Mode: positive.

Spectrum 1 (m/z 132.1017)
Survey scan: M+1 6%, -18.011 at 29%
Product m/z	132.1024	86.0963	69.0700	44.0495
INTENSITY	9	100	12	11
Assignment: Likely Leucine, CC(C)CC(N)C(=O)O or a close isomer (C6H13NO2, [M+H]+). Class: Carboxylic acids and derivatives. Confidence 0.82. It comes off at 89 s. Energy setting: 50.
Possible structures for C6H13NO2 [M+H]+ (probability): 0.82 Leucine, CC(C)CC(N)C(=O)O; 0.18 none of these
Peaks: 132.1024 C6H14NO2+ (precursor); 86.0963 C5H12N+ loss of CH2O2; 69.0700 C5H9+ loss of CH5NO2; 44.0495 C2H6N+ loss of C4H8O2

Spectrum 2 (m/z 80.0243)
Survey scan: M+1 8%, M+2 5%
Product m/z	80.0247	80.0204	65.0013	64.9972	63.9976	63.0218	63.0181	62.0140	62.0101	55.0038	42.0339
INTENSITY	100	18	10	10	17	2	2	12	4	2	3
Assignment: Ion formula C2H7OS+; adduct and structure open. What was isolated is the M+1 isotope of that ion. It comes off at 90 s. Energy setting: 50.

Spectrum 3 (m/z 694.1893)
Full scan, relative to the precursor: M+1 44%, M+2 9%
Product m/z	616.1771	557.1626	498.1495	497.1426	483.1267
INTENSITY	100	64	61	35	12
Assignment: Ranked ion formulas (unconfirmed): C31H37NO15P+, score 0.28. It comes off at 88 s. Energy setting: 50.

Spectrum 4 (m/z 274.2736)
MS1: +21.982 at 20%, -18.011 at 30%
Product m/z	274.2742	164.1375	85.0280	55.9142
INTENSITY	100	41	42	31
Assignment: Ion formula probably C16H36NO2+. It comes off at 92 s. Energy setting: 50.

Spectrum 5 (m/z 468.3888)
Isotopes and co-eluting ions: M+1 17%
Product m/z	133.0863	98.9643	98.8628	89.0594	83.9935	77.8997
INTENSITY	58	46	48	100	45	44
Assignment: Ion formula C24H54NO7+; adduct and structure open. A better scan would help confirm this. Some main peaks are unassigned, so the spectrum may be mixed. It comes off at 90 s. Energy setting: 50.

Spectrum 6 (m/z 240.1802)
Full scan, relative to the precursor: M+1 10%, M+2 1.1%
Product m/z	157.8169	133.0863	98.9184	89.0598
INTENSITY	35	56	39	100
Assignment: Ion formula C10H26NO5+; adduct and structure open. A better scan would help confirm this. Some main peaks are unassigned, so the spectrum may be mixed. It comes off at 90 s. Energy setting: 50.

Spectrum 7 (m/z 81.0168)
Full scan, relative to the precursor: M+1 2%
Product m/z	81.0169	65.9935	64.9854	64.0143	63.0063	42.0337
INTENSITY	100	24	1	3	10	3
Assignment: Losses from the precursor: H2O to 63.0063. Fragments with one fitting formula: 42.0337 C2H4N+. It comes off at 89 s. Energy setting: 50.

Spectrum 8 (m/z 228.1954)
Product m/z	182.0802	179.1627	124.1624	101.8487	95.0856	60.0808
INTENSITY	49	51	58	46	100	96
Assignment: Ion formula C13H26NO2+; adduct and structure open. The spectrum may be mixed. It comes off at 85 s. Energy setting: 50.

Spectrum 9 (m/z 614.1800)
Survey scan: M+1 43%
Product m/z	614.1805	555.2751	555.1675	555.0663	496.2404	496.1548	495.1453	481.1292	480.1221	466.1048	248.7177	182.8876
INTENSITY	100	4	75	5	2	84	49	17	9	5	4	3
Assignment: [2M+NH4]+ of C11H14N4O4S; best candidate, uncertain: 5'-Methylthioinosine, CSCC1OC(n2cnc3c(=O)[nH]cnc32)C(O)C1O. Another ion of the same compound would help confirm this. Confidence 0.63. It comes off at 88 s. Energy setting: 50.

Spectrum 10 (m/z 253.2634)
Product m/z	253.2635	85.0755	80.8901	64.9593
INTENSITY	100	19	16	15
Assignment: Ion formula probably C16H33N2+. It comes off at 92 s. Energy setting: 50.

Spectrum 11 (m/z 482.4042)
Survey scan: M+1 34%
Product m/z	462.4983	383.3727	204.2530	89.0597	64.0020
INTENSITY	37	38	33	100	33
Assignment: Likely formula C25H52O7 ([M+NH4]+, ion C25H56NO7+). Class: Organooxygen compounds. A better scan would help confirm this. Confidence 0.91. It comes off at 90 s. Energy setting: 50.
Possible structures for C25H52O7 [M+NH4]+ (probability): 0.46 CCCCCCCCCCCCCOCCOCCOCCOCCOCCOCCO; 0.03 CC(C)CCCCCCCCCCOCCOCCOCCOCCOCCOCCO; 0.51 none of these

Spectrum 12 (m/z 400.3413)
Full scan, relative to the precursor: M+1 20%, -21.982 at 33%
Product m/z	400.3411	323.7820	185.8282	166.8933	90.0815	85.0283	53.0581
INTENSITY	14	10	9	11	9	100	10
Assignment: Ion formula probably C23H46NO4+. Class: Fatty Acyls. Confidence 0.80. It comes off at 92 s. Energy setting: 50.
Peaks: 400.3411 C23H46NO4+ (precursor); 85.0283 C4H5O2+

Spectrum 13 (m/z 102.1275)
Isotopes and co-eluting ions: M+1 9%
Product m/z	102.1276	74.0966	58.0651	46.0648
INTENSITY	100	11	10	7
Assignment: [M+H]+ of C6H15N; a weak lead is Triethylamine, CCN(CC)CC or something close to it. Class: Organonitrogen compounds. Confidence 0.51. It comes off at 89 s. Energy setting: 50.
Possible structures for C6H15N [M+H]+ (probability): 0.48 Triethylamine, CCN(CC)CC; 0.52 none of these
Peaks: 102.1276 C6H16N+ (precursor); 74.0966 C4H12N+ loss of C2H4; 58.0651 C3H8N+ loss of C3H8; 46.0648 C2H8N+ loss of C4H8

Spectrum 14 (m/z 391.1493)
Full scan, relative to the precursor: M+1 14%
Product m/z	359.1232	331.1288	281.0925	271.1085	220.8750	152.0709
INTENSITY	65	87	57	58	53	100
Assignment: Likely formula C19H22N2O7 ([M+H]+, ion C19H23N2O7+). Confidence 0.86. It comes off at 87 s. Energy setting: 50.
Peaks: 359.1232 C18H19N2O6+ loss of CH4O; 331.1288 C17H19N2O5+ loss of C2H4O2; 281.0925 C16H13N2O3+ loss of C3H10O4; 152.0709 C8H10NO2+

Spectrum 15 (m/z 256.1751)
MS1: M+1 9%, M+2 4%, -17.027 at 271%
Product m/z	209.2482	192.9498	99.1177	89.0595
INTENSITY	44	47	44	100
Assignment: [M+NH4]+ of C10H22O6; best candidate, uncertain: pentaethylene glycol, OCCOCCOCCOCCOCCO. Another ion of the same compound would help confirm this. Confidence 0.58. It comes off at 91 s. Energy setting: 50.
Peaks: 99.1177 C7H15+ loss of C3H11NO6; 89.0595 C4H9O2+ loss of C6H17NO4

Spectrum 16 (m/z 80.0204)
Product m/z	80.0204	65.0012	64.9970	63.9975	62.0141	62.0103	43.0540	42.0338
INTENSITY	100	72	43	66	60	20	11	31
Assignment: No annotation. The spectrum may be mixed. It comes off at 88 s. Energy setting: 50.

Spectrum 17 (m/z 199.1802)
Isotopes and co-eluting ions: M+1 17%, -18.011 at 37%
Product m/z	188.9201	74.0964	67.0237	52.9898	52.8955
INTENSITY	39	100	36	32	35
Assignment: Ion formula probably C11H23N2O+. Some main peaks are unassigned, so the spectrum may be mixed. It comes off at 90 s. Energy setting: 50.

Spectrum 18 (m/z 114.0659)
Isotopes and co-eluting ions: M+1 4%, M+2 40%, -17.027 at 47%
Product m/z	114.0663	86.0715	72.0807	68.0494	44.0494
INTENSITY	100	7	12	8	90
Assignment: Likely Creatinine, CN1CC(=O)NC1=N (C4H7N3O, [M+H]+). Class: Carboxylic acids and derivatives. Confidence 0.86. It comes off at 88 s. Energy setting: 50.
Possible structures for C4H7N3O [M+H]+ (probability): 0.86 Creatinine, CN1CC(=O)NC1=N; 0.14 none of these
Peaks: 114.0663 C4H8N3O+ (precursor); 86.0715 C3H8N3+ loss of CO; 44.0494 C2H6N+ loss of C2H2N2O

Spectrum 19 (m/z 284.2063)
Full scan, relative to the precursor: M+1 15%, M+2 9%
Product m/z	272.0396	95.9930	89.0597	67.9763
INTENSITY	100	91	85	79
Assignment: Ion formula C12H30NO6+; adduct and structure open. A better scan would help confirm this. Some main peaks are unassigned, so the spectrum may be mixed. It comes off at 91 s. Energy setting: 50.

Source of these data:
Species: Homo sapiens (uninfected)
Mass spectrometer: Thermo Orbitrap Exploris 240
This injection: material: red blood cells; time: 8 h; dose: 41 µM; health: uninfected; chromatography: HILIC; Atlantis Premier BEH Z-HILIC (100 x 2.1mm, 1.7um)
Study: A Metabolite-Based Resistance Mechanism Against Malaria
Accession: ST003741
